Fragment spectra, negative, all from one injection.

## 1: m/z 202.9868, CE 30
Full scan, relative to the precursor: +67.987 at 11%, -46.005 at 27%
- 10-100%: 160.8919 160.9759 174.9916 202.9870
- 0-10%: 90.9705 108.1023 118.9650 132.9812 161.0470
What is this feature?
Tentative formulas, best first: C6H4ClN2O4- (score 0.41, explains 79%); C5H4N2O5P- (score 0.19, explains 79%). Mass differences fit CO to 174.9916, C2H2O to 160.9759. tR 690 s.

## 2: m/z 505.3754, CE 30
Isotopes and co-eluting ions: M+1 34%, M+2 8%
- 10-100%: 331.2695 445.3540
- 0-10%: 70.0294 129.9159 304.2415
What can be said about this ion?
Ion formula C27H53O8-; adduct and structure open. A better scan would help confirm this. tR 691 s.
Assigned peaks: 445.3540 C25H49O6- (C2H4O2 lost)

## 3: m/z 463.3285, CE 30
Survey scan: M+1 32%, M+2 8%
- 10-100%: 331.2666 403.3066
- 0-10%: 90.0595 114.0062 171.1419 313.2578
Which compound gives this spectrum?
Tentative composition C24H47O8-. tR 691 s.
Assigned peaks: 403.3066 C22H43O6- (C2H4O2 lost)

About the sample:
Source: Homo sapiens
MS platform: Thermo Q Exactive HF hybrid Orbitrap
Study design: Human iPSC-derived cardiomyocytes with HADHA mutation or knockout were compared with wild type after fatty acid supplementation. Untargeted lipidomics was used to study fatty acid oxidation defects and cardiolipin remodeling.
Material: iPSC-derived cardiomyocytes
Mass range: lowmz
Time: 12 days
Genotype: wild type
Treatment: fatty acid supplementation
Method: reversed phase C18, negative mode
Data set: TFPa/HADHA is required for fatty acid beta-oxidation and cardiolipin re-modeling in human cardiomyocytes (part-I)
